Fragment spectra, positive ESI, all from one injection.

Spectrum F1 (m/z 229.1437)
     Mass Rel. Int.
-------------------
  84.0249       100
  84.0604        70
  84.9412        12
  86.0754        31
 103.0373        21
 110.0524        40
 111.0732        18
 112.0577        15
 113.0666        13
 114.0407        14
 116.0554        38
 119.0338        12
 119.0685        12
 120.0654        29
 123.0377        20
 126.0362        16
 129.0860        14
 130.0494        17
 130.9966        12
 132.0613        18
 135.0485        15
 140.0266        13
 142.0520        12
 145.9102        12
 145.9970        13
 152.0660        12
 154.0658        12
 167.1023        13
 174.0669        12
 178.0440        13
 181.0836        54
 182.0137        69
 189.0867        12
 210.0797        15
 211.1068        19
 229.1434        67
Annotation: Unassigned. Retention time: 1.4 min.

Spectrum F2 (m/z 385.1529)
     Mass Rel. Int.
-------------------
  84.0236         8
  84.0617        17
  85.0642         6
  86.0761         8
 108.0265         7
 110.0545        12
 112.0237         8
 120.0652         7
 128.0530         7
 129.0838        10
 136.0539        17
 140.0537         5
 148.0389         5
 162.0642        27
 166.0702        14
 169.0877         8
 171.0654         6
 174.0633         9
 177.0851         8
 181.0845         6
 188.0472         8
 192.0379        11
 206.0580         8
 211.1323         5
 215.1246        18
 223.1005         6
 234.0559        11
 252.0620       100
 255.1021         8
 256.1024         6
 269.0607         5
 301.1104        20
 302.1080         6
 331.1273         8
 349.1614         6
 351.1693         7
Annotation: Tentative composition C22H22N2NaO3+. Retention time: 1.8 min.
Fragment ions: 301.1104 = C20H15NO2+•; 255.1021 = C16H15O3+; 252.0620 = C13H11NNaO3+; 234.0559 = C15H8NO2+; 206.0580 = C12H9NNaO+; 188.0472 = C12H7NNa+; 181.0845 = C8H14NaO3+; 148.0389 = C8H6NO2+; 120.0652 = C4H10NO3+

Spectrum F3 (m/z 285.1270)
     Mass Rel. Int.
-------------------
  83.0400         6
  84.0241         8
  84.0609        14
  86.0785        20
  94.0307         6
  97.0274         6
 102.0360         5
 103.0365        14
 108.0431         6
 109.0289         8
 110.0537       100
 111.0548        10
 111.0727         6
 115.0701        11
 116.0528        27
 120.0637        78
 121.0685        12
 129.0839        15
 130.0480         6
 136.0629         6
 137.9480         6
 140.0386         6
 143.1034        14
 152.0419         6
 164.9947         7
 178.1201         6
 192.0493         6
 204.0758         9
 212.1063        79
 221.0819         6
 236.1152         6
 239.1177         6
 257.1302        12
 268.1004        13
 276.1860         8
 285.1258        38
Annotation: Precursor loses NH3 to 268.1004. Low-mass fragments fit 109.0289 C6H5O2+. Retention time: 1.9 min.

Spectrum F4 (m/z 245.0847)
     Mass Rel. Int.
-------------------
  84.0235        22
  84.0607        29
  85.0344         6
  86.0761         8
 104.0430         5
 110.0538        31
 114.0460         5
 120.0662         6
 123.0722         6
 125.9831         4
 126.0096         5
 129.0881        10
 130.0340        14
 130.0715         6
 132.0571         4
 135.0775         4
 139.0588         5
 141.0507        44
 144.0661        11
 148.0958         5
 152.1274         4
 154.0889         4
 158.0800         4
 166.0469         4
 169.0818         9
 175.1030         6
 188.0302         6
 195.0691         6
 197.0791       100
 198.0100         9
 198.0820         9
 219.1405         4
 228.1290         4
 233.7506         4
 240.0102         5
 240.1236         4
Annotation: Low-mass fragments fit 120.0662 C4H10NO3+. Retention time: 2.3 min.

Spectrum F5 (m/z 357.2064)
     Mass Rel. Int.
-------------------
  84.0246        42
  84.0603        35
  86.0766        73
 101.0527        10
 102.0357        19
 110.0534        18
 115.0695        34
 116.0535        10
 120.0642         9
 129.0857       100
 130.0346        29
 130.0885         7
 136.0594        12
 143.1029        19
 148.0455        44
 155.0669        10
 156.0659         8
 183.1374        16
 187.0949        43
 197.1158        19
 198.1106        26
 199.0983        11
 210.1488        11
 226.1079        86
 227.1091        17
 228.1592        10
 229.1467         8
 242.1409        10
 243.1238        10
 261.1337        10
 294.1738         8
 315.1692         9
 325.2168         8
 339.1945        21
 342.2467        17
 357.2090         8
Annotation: Precursor loses H2O to 339.1945. Low-mass fragments fit 156.0659 C7H10NO3+. Retention time: 2.4 min.

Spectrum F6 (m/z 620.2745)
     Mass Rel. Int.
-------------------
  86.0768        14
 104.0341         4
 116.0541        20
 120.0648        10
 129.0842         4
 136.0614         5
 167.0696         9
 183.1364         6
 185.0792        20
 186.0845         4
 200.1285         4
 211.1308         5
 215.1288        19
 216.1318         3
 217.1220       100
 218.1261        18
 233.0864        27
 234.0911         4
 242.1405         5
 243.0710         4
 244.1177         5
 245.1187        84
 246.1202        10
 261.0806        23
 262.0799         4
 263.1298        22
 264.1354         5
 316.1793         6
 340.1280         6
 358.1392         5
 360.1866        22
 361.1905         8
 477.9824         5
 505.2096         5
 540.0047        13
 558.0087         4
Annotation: Likely formula C29H41N5O8S ([M+H]+, ion C29H42N5O8S+). This scan alone may not settle the call. Retention time: 2.8 min.
Fragment ions: 244.1177 = C11H18NO5+; 242.1405 = C13H16N5+; 233.0864 = C11H13N4S+; 217.1220 = C14H17O2+; 185.0792 = C7H11N3O3+•; 167.0696 = C9H11O3+; 136.0614 = C5H6N5+; 120.0648 = C4H10NO3+
Structure candidates for C29H41N5O8S [M+H]+, most likely first: CSCCC(NC(=O)C(N)CCC(=O)O)C(=O)N1CCCC1C(=O)NC(Cc1ccccc1)C(=O)N1CCCC1C(=O)O (in silico) (0.10); none of these (0.90)

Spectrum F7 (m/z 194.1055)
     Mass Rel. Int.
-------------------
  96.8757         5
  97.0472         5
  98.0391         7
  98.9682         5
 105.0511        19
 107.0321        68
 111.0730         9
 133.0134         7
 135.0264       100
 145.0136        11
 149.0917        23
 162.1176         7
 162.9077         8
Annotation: Not annotated. Retention time: 5.1 min.

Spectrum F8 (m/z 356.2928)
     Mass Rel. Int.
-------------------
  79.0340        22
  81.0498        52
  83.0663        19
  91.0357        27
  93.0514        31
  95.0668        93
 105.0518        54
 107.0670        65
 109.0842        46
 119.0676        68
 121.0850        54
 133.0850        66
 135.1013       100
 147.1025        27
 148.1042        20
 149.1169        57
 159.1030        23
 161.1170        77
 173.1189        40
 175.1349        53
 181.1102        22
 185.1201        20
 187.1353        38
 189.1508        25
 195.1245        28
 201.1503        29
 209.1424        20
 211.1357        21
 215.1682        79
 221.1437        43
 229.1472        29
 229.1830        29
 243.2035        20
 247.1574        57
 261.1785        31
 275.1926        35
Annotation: Low-mass fragments fit 149.1169 C7H17O3+, 135.1013 C6H15O3+, 121.0850 C5H13O3+. Retention time: 5.9 min.

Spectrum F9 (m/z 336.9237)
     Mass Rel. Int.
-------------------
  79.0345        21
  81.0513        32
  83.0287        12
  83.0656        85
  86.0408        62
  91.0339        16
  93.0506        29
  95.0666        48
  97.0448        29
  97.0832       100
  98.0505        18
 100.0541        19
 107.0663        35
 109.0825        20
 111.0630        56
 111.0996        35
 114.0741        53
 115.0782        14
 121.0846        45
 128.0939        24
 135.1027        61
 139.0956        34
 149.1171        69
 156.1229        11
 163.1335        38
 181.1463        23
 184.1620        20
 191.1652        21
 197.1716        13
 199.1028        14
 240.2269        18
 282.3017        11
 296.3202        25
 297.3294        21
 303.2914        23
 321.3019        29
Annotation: Unknown. Retention time: 6.4 min.

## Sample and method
MS platform: maXis
Medium: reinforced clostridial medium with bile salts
Run type: medium control
Extract: methanol
Strain: Parvimonas sp. F0139
Method: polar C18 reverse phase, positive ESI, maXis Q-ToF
Time: 72 h anaerobic incubation
Dataset: Human-associated bacteria cultured with bile acids
Repository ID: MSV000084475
